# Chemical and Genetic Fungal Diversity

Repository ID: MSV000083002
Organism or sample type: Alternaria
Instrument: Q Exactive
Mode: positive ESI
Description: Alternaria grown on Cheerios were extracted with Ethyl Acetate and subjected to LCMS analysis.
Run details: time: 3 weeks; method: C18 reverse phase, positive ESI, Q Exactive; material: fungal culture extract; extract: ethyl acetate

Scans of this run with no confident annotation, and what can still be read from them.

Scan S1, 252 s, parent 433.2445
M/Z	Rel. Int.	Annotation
58.0654	100	C3H8N+
59.0688	9
86.0964	9	C5H12N+
115.0867	19	C5H11N2O+
134.0965	9	C9H12N+
141.0659	9	C6H9N2O2+
143.0816	26	C6H11N2O2+
160.0757	50	C10H10NO+
169.0608	12	C7H9N2O3+
171.1492	19	C9H19N2O+
199.1442	18	C10H19N2O2+
210.1600	8	C11H20N3O+
214.1187	27	C9H16N3O3+
217.0972	11	C12H13N2O2+
233.0921	17	C12H13N2O3+
234.0955	21
238.1551	24	C12H20N3O2+ (C10H13NO3 lost)
271.1443	9	C16H19N2O2+ (C6H14N2O3 lost)
272.1476	23	C11H20N4O4+•
302.1500	8	C16H20N3O3+ (C6H13NO2 lost)
327.2028	8	C15H27N4O4+ (C7H6O lost)
415.2339	14	C22H31N4O4+ (H2O lost)
Interpretation: [M+H]+ of C22H32N4O5; a weak lead is CC(C)CC1NC(=O)C(C)N(C)C(=O)CNC(=O)C(C(O)c2ccccc2)N(C)C1=O or something close to it. Class: Carboxylic acids and derivatives. Confidence 0.63.
Candidates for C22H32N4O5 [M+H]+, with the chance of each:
- 0.63 CC(C)CC1NC(=O)C(C)N(C)C(=O)CNC(=O)C(C(O)c2ccccc2)N(C)C1=O
- 0.37 other

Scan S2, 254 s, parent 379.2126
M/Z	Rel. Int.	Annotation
81.0700	25	C6H9+
93.0699	24	C7H9+
95.0856	33	C7H11+
102.0551	35
107.0856	34	C8H11+
119.0856	24	C9H11+
121.1013	26
123.0441	79	C7H7O2+
133.1012	24
145.1012	35	C11H13+
147.1169	23
187.1483	21	C14H19+ (C7H12O6 lost)
216.1023	29
219.1379	33	C14H19O2+ (C7H12O4 lost)
241.1225	76
259.1330	35	C16H19O3+ (C5H12O3 lost)
319.1540	33	C18H23O5+ (C3H8O lost)
325.1801	26	C21H25O3+ (3 H2O lost)
333.1338	28
343.1920	32
360.1811	100
361.1855	41
Interpretation: C21H31O6+; most likely C21H30O6 as [M+H]+. No structure assigned. This scan alone may not settle the call. Confidence 0.78.

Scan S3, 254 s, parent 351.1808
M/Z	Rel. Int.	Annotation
99.0442	4	C5H7O2+
111.0441	87	C6H7O2+
113.0597	8	C6H9O2+
129.0547	100	C6H9O3+
133.1013	5
161.0962	15	C11H13O+ (C8H14O5 lost)
179.1067	9	C11H15O2+ (C8H12O4 lost)
191.1066	7	C12H15O2+ (C7H12O4 lost)
207.1013	5	C12H15O3+ (C7H12O3 lost)
213.1276	4	C15H17O+ (C4H10O5 lost)
241.1223	6	C16H17O2+ (C3H10O4 lost)
255.1382	5	C17H19O2+ (C2H8O4 lost)
259.1330	6	C16H19O3+ (C3H8O3 lost)
265.1224	4	C18H17O2+ (CH10O4 lost)
273.1485	5	C17H21O3+ (C2H6O3 lost)
275.0918	5
287.0705	5
291.1591	33	C17H23O4+ (C2H4O2 lost)
301.1432	5	C18H21O4+ (CH6O2 lost)
315.0651	4
333.0758	18
351.1791	5	C19H27O6+ (precursor)
Interpretation: Best ion formula, uncertain: C19H27O6+. Confidence 0.79.

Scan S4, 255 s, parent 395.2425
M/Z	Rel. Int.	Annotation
71.0492	19	C4H7O+
81.0700	16	C6H9+
95.0493	15	C6H7O+
95.0856	19	C7H11+
107.0856	19	C8H11+
109.1013	27	C8H13+
119.0856	18	C9H11+
121.1012	16
133.1013	16
145.1013	16	C11H13+
161.0961	15	C11H13O+
179.1068	21	C11H15O2+
219.1382	14	C14H19O2+ (C8H16O4 lost)
311.1254	22
349.0374	18
354.1681	26
355.1144	95
355.1526	63
359.2218	31	C22H31O4+ (2 H2O lost)
377.2328	91	C22H33O5+ (H2O lost)
378.2364	15
395.2427	100	C22H35O6+ (precursor)
Interpretation: C22H35O6+; most likely C22H34O6 as [M+H]+. No structure assigned. Class: Prenol lipids. This scan alone may not settle the call. Confidence 0.86.
Candidates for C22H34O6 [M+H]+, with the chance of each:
- 0.19 Guignardone W, COC1CC(O)C2=C(CC3C(C(C)=CCC(O)C(C)(C)O)CCC3(C)O2)C1=O
- 0.81 other

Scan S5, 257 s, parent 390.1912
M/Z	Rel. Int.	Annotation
85.0649	4	C5H9O+
87.0442	21	C4H7O2+
107.0856	6	C8H11+
114.0551	8	C5H8NO2+
133.1013	10
142.0501	4	C6H8NO3+
149.0235	20	C8H5O3+
156.0655	5	C7H10NO3+
184.0606	8	C8H10NO4+
200.0555	4	C8H10NO5+ (C13H18O lost)
206.0813	8	C11H12NO3+ (C10H16O3 lost)
217.1224	5	C14H17O2+ (C7H11NO4 lost)
224.0917	5	C11H14NO4+ (C10H14O2 lost)
233.1168	5	C14H17O3+ (C7H11NO3 lost)
265.0948	4	C13H15NO5+•
330.1335	5	C18H20NO5+ (C3H8O lost)
330.1699	4	C19H24NO4+ (C2H4O2 lost)
344.2221	6
359.1466	27
372.1791	16
372.2175	11
390.1912	100	C21H28NO6+ (precursor)
Interpretation: C21H28NO6+; most likely C21H27NO6 as [M+H]+. No structure assigned. Confidence 0.85.

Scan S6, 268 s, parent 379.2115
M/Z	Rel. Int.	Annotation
93.0700	46	C7H9+
119.0856	55	C9H11+
121.1013	37
122.0546	45
123.0442	53	C7H7O2+
133.1013	35
134.0965	51
145.1013	37	C11H13+
147.1170	42
159.1168	31	C12H15+
180.1020	100
189.0912	50	C12H13O2+ (C9H18O4 lost)
203.1434	32	C14H19O+ (C7H12O5 lost)
217.1222	53	C14H17O2+ (C7H14O4 lost)
221.1536	63	C14H21O2+ (C7H10O4 lost)
229.1586	31	C16H21O+ (C5H10O5 lost)
315.1960	32	C20H27O3+ (CH2O2 + H2O lost)
325.1799	42	C21H25O3+ (3 H2O lost)
343.1903	69	C21H27O4+ (2 H2O lost)
361.2016	77	C21H29O5+ (H2O lost)
361.2379	57
379.2126	36	C21H31O6+ (precursor)
Interpretation: Composition C21H31O6+; not identified further. Confidence 1.00.

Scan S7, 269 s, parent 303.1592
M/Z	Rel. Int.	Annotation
58.0655	86
81.0700	24	C6H9+
95.0492	21	C6H7O+
113.0598	24	C6H9O2+ (C12H14O2 lost)
123.0441	22	C7H7O2+ (C11H16O2 lost)
133.1013	18
138.0187	29
139.0391	15	C7H7O3+ (C11H16O lost)
145.1013	19	C11H13+ (C7H10O4 lost)
161.0962	20	C11H13O+ (C7H10O3 lost)
163.1118	41	C11H15O+ (C7H8O3 lost)
165.0548	28	C9H9O3+ (C9H14O lost)
189.1026	61
190.1060	14
191.0704	21	C11H11O3+ (C7H12O lost)
217.0985	24
261.1488	20	C16H21O3+ (C2H2O lost)
263.1643	28
267.1381	17	C18H19O2+ (2 H2O lost)
285.1484	52	C18H21O3+ (H2O lost)
286.1456	18
303.1579	100	C18H23O4+ (precursor)
Interpretation: Composition C18H23O4+; not identified further. Confidence 1.00.

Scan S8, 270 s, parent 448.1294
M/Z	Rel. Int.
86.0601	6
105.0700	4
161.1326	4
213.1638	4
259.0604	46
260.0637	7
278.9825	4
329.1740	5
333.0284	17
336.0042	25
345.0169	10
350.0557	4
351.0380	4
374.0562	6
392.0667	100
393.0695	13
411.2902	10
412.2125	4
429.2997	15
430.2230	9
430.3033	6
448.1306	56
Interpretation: Mass differences fit C4H8 to 392.0667. Low-mass fragments fit 86.0601 C4H8NO+.

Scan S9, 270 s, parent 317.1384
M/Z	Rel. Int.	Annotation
86.0965	7
91.0543	9	C7H7+
117.0700	6	C9H9+
128.1070	11
134.0965	100
139.0391	9	C7H7O3+ (C11H14O2 lost)
141.0547	6	C7H9O3+ (C11H12O2 lost)
155.0340	31	C7H7O4+ (C11H14O lost)
161.0962	7	C11H13O+ (C7H8O4 lost)
165.0548	37	C9H9O3+ (C9H12O2 lost)
169.0133	11	C7H5O5+ (C11H16 lost)
205.0860	14	C12H13O3+ (C6H8O2 lost)
232.1095	7
253.1228	5	C17H17O2+ (CH2O2 + H2O lost)
267.1018	5	C17H15O3+ (CH6O2 lost)
271.1332	59	C17H19O3+ (CH2O2 lost)
272.1365	6
275.0709	6
285.0399	5
299.1277	11	C18H19O4+ (H2O lost)
302.0423	16
317.1360	61	C18H21O5+ (precursor)
Interpretation: Best ion formula, uncertain: C18H21O5+. This ion alone may not settle the call. Confidence 0.74.

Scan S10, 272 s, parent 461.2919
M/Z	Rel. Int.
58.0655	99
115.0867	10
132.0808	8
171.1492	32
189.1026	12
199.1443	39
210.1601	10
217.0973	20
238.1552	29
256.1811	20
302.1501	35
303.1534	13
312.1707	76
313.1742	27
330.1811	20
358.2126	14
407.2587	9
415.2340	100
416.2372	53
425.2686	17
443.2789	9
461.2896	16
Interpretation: Low-mass fragments fit 171.1492 C9H19N2O+, 132.0808 C9H10N+, 115.0867 C5H11N2O+, 58.0655 C3H8N+.

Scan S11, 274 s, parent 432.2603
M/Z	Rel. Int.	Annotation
58.0654	79	C3H8N+
86.0965	6	C5H12N+
115.0866	13	C5H11N2O+
132.0808	9	C9H10N+
143.0815	6	C6H11N2O2+
171.1493	26	C9H19N2O+
188.0707	7	C11H10NO2+
189.1023	17	C11H13N2O+
199.1443	32	C10H19N2O2+
210.1601	7	C11H20N3O+
217.0973	24	C12H13N2O2+
238.1550	26	C12H20N3O2+ (C10H14N2O2 lost)
256.1812	21	C16H22N3+ (C6H12N2O4 lost)
284.1758	4	C17H22N3O+ (C5H12N2O3 lost)
302.1501	35	C16H20N3O3+ (C6H14N2O lost)
312.1707	81	C18H22N3O2+ (C4H12N2O2 lost)
313.1743	8
320.1607	6	C16H22N3O4+ (C6H12N2 lost)
330.1807	19	C18H24N3O3+ (C4H10N2O lost)
358.2126	15	C20H28N3O3+ (C2H6N2O lost)
415.2340	100	C22H31N4O4+ (NH3 lost)
416.2374	13
Interpretation: [M+NH4]+ of C22H30N4O4; a weak lead is Tentoxin, CC(C)CC1NC(=O)C(C)N(C)C(=O)CNC(=O)C(=Cc2ccccc2)N(C)C1=O or something close to it. Confidence 0.66.
Candidates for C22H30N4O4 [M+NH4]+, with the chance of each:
- 0.66 Tentoxin, CC(C)CC1NC(=O)C(C)N(C)C(=O)CNC(=O)C(=Cc2ccccc2)N(C)C1=O
- 0.34 other

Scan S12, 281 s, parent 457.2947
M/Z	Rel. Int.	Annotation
67.0544	7	C5H7+
71.0493	7	C4H7O+
81.0699	9	C6H9+
83.0492	7	C5H7O+
85.0648	9	C5H9O+
95.0492	15	C6H7O+
95.0856	10	C7H11+
97.0648	7	C6H9O+
100.0757	61
105.0700	7	C8H9+
107.0856	9	C8H11+
109.1012	8	C8H13+
111.0805	8	C7H11O+
113.0597	77	C6H9O2+
121.1013	6
147.1169	7
171.1490	6
173.0961	9	C12H13O+
211.1482	19	C16H19+
269.1901	28	C19H25O+ (C9H16O4 lost)
439.2955	6
457.2968	100	C28H41O5+ (precursor)
Interpretation: Best ion formula, uncertain: C28H41O5+. Confidence 0.82.

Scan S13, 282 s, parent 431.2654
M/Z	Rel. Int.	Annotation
58.0654	17	C3H8N+
112.0757	31	C6H10NO+
128.0707	4
134.0965	45	C9H12N+
135.1001	2
140.0707	100	C7H10NO2+
141.0742	5
157.0973	7	C7H13N2O2+
179.1180	4
214.1075	2
233.1286	13	C13H17N2O2+ (C10H18N2O2 lost)
270.1810	3
312.1706	2
318.1812	26	C17H24N3O3+ (C6H11NO lost)
319.1846	3
329.1861	2
415.2340	3
431.2650	19	C23H35N4O4+ (precursor)
Interpretation: C23H35N4O4+; most likely C23H34N4O4 as [M+H]+. No structure assigned. Confidence 0.78.

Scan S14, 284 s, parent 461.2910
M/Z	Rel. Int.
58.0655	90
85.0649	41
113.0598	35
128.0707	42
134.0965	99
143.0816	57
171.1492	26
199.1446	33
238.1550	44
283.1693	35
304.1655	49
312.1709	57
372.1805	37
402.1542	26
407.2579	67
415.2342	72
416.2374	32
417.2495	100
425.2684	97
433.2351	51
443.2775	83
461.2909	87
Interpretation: Composition C27H41O6+; not identified further. This scan alone may not settle the call.

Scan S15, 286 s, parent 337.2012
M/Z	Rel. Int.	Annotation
81.0700	4
83.0492	4	C5H7O+
91.0542	3
95.0492	8	C6H7O+
105.0700	13	C8H9+
107.0856	3
111.0441	100	C6H7O2+
112.0474	4
113.0597	3
119.0856	3
121.1011	3
129.0547	22	C6H9O3+
145.1013	4	C11H13+ (C8H16O5 lost)
147.1169	46
148.1202	3
165.0911	4	C10H13O2+ (C9H16O3 lost)
165.1275	14	C11H17O+ (C8H12O4 lost)
193.1226	5	C12H17O2+ (C7H12O3 lost)
199.1483	3
259.1695	14	C17H23O2+ (C2H6O3 lost)
277.1799	39	C17H25O3+ (C2H4O2 lost)
278.1836	4
Interpretation: C19H29O5+; most likely C19H28O5 as [M+H]+. No structure assigned. Confidence 0.84.

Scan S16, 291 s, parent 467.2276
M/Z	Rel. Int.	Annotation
69.0319	2
163.1118	4
181.0497	6	C9H9O4+
248.1045	10
275.1646	4
287.1647	3
303.1592	100	C18H23O4+ (C6H12O5 lost)
304.1626	12
Interpretation: Best ion formula, uncertain: C24H35O9+. Confidence 0.51.

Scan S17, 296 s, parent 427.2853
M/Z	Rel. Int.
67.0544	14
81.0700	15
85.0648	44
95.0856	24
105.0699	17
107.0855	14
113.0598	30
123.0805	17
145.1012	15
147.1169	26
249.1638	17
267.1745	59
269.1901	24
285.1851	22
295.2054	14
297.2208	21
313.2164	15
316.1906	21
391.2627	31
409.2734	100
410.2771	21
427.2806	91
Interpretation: Formula candidates: C27H39O4+ (score 0.84, explains 91%). Under C27H39O4+: fragments: 409.2734 C27H37O3+, 391.2627 C27H35O2+, 313.2164 C21H29O2+, 297.2208 C21H29O+, 295.2054 C21H27O+, 285.1851 C19H25O2+, 269.1901 C19H25O+, 267.1745 C19H23O+, 249.1638 C19H21+, 145.1012 C11H13+, 123.0805 C8H11O+, 113.0598 C6H9O2+, 107.0855 C8H11+, 105.0699 C8H9+, 95.0856 C7H11+, 85.0648 C5H9O+, 81.0700 C6H9+, 67.0544 C5H7+. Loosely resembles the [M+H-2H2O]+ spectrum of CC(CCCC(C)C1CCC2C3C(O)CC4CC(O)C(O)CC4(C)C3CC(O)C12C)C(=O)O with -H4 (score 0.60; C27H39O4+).

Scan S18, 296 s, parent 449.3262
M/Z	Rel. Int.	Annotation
85.0649	17	C5H9O+
95.0855	7	C7H11+
113.0598	16	C6H9O2+
147.1170	8
159.1169	9	C12H15+
253.1953	83
254.1987	12
269.1903	7
271.2059	93	C19H27O+ (C8H18O4 lost)
272.2093	11
289.2164	100	C19H29O2+ (C8H16O3 lost)
290.2198	12
373.2740	10	C24H37O3+ (C3H8O2 lost)
392.0667	8
393.0696	28
412.2928	22
413.3008	12
430.3035	14
431.2032	10
431.3154	44	C27H43O4+ (H2O lost)
432.3198	8
449.3260	45	C27H45O5+ (precursor)
Interpretation: Best ion formula, uncertain: C27H45O5+. This scan alone may not settle the call. Confidence 0.76.
Candidates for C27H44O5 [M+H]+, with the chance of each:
- 0.06 CC1C2C(CC3C4CCC5CC(O)CC(O)C5(C)C4CCC32C)OC12CCC(C)(O)CO2
- 0.05 Paniculogenin, CC1COC2(OC3CC4C5CC(O)C6CC(O)CCC6(C)C5CCC4(C)C3C2C)C(O)C1
- 0.03 Asperagenin, CC1C2C(CC3C4CC(O)C5CC(O)CCC5(C)C4CCC32C)OC12CCC(C)(O)CO2
- 0.86 other

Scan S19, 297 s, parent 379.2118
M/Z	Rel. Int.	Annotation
81.0699	18	C6H9+
95.0492	18	C6H7O+
107.0856	18	C8H11+
109.1013	22	C8H13+
119.0857	26	C9H11+
121.1013	19
123.0441	19	C7H7O2+
133.1013	18
145.1013	29	C11H13+
147.1169	21
159.1169	25	C12H15+
183.0290	21	C8H7O5+ (C13H24O lost)
185.0963	29	C13H13O+ (C8H18O5 lost)
189.1639	21	C14H21+ (C7H10O6 lost)
203.1432	23	C14H19O+ (C7H12O5 lost)
221.1537	20	C14H21O2+ (C7H10O4 lost)
285.1486	19	C18H21O3+ (C3H10O3 lost)
343.1898	17	C21H27O4+ (2 H2O lost)
343.2272	21
347.1490	100
361.1999	18	C21H29O5+ (H2O lost)
379.2101	35	C21H31O6+ (precursor)
Interpretation: Best ion formula, uncertain: C21H31O6+. Confidence 0.67.

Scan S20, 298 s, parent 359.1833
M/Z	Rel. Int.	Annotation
81.0699	10	C6H9+
105.0700	4
107.0856	3
109.1012	4
111.0441	72	C6H7O2+
121.1012	4
123.0440	6	C7H7O2+
133.1013	5
145.1014	4
147.1169	5
197.0445	5	C9H9O5+ (C10H19Na lost)
205.0498	8	C11H9O4+ (C8H19NaO lost)
223.0600	4	C11H11O5+ (C8H17Na lost)
244.0730	6
277.1800	35	C17H25O3+ (C2H3NaO2 lost)
278.1834	4
299.1280	12
299.1613	100	C17H24NaO3+ (C2H4O2 lost)
300.1646	11
317.1386	6
341.1735	3
359.1831	88	C19H28NaO5+ (precursor)
Interpretation: C19H28NaO5+; most likely C19H28O5 as [M+Na]+. No structure assigned. This ion alone may not settle the call. Confidence 0.79.

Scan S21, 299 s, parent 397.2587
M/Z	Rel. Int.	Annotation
95.0856	59	C7H11+
105.0700	45	C8H9+
107.0856	59	C8H11+
119.0856	54	C9H11+
121.1013	52
133.1013	70
135.1170	52	C10H15+
152.0343	59
159.1169	49	C12H15+
173.1326	68	C13H17+
175.1482	65	C13H19+
177.1276	51	C12H17O+
188.0555	84
189.1276	55	C13H17O+
203.1433	76	C14H19O+ (C8H18O5 lost)
204.0784	100	C12H12O3+•
221.1537	70	C14H21O2+ (C8H16O4 lost)
229.1952	71	C17H25+ (C5H12O6 lost)
287.2008	55	C19H27O2+ (C3H10O4 lost)
343.2266	52	C22H31O3+ (3 H2O lost)
361.2377	98	C22H33O4+ (2 H2O lost)
379.2483	77	C22H35O5+ (H2O lost)
Interpretation: Best ion formula, uncertain: C22H37O6+. Confidence 0.63.

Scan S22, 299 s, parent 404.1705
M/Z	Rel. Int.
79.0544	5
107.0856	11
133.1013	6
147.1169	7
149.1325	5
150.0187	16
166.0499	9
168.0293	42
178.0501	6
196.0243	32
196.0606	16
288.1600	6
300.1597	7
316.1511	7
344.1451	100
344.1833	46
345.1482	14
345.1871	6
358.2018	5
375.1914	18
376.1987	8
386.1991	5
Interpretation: C21H26NO7+; most likely C21H25NO7 as [M+H]+. No structure assigned.
